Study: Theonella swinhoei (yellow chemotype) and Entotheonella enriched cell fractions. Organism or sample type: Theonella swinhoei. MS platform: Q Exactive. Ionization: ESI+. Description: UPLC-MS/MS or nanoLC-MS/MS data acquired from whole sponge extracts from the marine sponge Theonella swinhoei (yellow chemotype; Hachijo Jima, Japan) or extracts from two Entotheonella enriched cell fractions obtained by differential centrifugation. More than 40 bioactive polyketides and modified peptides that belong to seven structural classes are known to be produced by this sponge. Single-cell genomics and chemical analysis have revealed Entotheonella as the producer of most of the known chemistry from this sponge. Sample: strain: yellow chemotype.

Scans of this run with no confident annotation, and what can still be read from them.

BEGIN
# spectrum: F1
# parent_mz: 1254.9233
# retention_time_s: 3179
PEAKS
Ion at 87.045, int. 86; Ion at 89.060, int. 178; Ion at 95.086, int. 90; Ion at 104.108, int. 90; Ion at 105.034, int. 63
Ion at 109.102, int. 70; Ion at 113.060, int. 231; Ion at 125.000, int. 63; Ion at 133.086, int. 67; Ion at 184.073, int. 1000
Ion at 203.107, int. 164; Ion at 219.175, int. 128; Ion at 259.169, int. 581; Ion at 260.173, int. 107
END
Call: Fragments with one fitting formula: 104.108 C5H14NO+, 89.060 C4H9O2+, 87.045 C4H7O2+. Often a marker: 89.060 (polyethylene glycol unit); isomers are possible. No formula scored well. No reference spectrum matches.

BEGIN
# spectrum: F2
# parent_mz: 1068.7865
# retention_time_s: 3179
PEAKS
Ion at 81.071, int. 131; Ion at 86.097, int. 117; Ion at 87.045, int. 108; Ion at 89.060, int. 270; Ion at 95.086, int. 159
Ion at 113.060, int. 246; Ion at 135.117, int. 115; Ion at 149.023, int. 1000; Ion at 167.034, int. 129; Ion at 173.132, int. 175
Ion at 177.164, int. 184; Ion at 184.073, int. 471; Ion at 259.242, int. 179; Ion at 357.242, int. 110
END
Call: Fragments with one fitting formula: 89.060 C4H9O2+, 87.045 C4H7O2+, 86.097 C5H12N+, 81.071 C6H9+. Often a marker: 89.060 (polyethylene glycol unit); isomers are possible. No formula scored well. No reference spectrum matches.

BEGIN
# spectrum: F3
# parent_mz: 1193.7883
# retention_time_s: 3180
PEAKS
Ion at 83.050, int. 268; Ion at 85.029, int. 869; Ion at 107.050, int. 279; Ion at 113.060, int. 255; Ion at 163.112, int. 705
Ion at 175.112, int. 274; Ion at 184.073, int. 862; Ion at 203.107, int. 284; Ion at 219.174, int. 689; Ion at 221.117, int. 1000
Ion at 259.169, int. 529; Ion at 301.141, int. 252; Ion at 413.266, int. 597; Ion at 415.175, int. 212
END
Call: No formula scored well. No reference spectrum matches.

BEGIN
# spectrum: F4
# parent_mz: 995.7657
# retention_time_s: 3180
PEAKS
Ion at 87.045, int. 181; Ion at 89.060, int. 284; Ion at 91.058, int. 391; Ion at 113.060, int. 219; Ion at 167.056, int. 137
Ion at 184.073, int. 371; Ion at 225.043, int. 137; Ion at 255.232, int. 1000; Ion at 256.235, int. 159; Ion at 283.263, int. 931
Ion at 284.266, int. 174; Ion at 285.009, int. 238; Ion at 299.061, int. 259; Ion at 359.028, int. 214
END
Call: Fragments with one fitting formula: 89.060 C4H9O2+, 87.045 C4H7O2+. Often a marker: 89.060 (polyethylene glycol unit); isomers are possible. No formula scored well. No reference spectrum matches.

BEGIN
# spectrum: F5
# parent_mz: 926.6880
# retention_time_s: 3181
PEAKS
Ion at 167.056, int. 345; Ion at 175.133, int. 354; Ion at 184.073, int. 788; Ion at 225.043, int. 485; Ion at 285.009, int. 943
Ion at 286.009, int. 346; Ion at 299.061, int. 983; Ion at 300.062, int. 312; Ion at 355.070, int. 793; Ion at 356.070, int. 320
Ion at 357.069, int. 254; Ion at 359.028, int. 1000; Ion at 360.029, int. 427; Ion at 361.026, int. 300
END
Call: Reads as siloxane background ion. (p = 0.95)

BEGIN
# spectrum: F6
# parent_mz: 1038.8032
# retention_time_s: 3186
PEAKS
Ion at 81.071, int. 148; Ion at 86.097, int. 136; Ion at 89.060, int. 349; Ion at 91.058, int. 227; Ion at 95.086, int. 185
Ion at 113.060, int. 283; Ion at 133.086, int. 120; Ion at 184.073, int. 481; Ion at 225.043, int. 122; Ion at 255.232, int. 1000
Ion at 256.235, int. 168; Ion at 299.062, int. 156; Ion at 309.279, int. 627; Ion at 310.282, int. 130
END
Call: Fragments with one fitting formula: 89.060 C4H9O2+, 86.097 C5H12N+, 81.071 C6H9+. Often a marker: 89.060 (polyethylene glycol unit); isomers are possible. No formula scored well. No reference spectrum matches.

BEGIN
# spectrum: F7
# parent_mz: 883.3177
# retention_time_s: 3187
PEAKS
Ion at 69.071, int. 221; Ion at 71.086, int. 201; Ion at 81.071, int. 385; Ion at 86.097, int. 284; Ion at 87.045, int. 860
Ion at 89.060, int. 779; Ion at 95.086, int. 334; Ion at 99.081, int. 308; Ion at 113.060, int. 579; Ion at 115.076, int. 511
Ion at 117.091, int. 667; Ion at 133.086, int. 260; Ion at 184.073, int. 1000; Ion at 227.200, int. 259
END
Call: Fragments with one fitting formula: 89.060 C4H9O2+, 87.045 C4H7O2+, 86.097 C5H12N+, 81.071 C6H9+, 71.086 C5H11+, 69.071 C5H9+. Often a marker: 89.060 (polyethylene glycol unit); isomers are possible. No formula scored well. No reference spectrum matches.

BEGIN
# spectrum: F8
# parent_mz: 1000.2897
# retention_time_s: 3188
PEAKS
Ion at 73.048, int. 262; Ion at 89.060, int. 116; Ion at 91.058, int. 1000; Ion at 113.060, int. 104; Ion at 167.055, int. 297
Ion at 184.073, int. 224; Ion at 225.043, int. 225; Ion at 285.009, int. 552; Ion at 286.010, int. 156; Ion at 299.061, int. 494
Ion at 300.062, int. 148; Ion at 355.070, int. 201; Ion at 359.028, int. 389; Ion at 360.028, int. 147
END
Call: Fragments with one fitting formula: 89.060 C4H9O2+. No formula scored well. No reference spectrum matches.

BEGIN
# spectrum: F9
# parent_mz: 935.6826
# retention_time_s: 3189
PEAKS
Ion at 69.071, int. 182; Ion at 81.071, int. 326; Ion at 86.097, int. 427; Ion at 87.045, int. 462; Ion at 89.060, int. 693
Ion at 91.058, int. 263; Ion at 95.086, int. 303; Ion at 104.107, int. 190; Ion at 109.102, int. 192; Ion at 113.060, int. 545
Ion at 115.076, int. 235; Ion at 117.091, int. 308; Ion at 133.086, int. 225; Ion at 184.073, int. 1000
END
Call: Fragments with one fitting formula: 104.107 C5H14NO+, 89.060 C4H9O2+, 87.045 C4H7O2+, 86.097 C5H12N+, 81.071 C6H9+, 69.071 C5H9+. Often a marker: 104.107 (choline), 89.060 (polyethylene glycol unit); isomers are possible. No formula scored well. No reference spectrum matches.

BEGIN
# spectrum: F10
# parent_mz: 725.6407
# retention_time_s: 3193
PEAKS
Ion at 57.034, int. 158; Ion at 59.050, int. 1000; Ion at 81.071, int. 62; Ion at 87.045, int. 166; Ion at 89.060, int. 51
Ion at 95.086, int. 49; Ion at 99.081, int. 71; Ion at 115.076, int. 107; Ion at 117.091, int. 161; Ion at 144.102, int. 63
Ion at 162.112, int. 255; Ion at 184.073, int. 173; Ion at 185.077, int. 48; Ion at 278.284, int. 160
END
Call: Fragments with one fitting formula: 89.060 C4H9O2+, 87.045 C4H7O2+, 81.071 C6H9+, 59.050 C3H7O+, 57.034 C3H5O+. Tentative formulas, best first: C43H85N2O6+ (97% of fragment height). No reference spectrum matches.

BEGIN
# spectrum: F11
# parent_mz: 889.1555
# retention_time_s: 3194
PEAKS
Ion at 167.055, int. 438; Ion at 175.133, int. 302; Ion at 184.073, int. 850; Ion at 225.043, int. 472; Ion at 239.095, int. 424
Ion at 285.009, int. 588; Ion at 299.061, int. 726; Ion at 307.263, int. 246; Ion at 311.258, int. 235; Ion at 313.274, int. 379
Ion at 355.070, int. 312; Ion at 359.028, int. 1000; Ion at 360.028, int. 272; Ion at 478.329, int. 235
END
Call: Reads as siloxane background ion. (p = 0.95)

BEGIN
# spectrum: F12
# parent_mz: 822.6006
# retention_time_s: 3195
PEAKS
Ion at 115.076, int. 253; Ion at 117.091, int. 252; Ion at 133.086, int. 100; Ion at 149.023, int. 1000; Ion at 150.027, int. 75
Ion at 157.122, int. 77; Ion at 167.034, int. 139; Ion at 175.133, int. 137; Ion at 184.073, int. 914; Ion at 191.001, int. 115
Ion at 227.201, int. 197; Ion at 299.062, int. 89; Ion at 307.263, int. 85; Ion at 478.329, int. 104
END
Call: Best ion formula, uncertain: C47H85NO8P+. A better scan would help confirm this. (p = 0.83).
Peak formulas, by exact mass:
- 115.076: C6H11O2+
- 117.091: C6H13O2+
- 157.122: C9H17O2+
- 167.034: C8H7O4+
- 175.133: C9H19O3+
- 184.073: C5H15NO4P+
- 227.201: C14H27O2+
- 307.263: C20H35O2+
- 478.329: C24H49NO6P+

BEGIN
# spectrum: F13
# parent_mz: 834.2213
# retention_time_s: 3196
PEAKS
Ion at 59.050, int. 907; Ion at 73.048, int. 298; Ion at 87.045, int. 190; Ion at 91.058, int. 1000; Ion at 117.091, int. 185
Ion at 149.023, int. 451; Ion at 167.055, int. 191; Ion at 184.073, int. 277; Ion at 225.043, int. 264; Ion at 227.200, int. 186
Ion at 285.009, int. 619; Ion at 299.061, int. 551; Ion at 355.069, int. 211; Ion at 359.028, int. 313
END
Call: Reads as siloxane background ion. (p = 0.95)

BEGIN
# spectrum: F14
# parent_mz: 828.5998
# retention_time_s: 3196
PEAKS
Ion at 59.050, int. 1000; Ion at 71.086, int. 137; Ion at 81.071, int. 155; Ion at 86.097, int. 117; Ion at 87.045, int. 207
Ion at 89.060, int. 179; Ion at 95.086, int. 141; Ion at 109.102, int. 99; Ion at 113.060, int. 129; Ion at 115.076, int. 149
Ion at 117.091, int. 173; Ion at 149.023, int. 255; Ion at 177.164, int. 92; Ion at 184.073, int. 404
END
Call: Fragments with one fitting formula: 89.060 C4H9O2+, 87.045 C4H7O2+, 86.097 C5H12N+, 81.071 C6H9+, 71.086 C5H11+, 59.050 C3H7O+. Often a marker: 89.060 (polyethylene glycol unit); isomers are possible. No formula scored well. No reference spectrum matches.

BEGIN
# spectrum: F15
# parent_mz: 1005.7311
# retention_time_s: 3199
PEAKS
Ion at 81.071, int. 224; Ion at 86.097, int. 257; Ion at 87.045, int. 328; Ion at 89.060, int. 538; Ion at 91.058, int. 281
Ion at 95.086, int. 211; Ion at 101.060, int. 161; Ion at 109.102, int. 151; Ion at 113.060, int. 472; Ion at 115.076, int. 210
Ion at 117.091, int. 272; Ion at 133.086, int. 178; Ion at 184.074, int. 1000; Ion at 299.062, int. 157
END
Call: Fragments with one fitting formula: 89.060 C4H9O2+, 87.045 C4H7O2+, 86.097 C5H12N+, 81.071 C6H9+. Often a marker: 89.060 (polyethylene glycol unit); isomers are possible. No formula scored well. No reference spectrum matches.
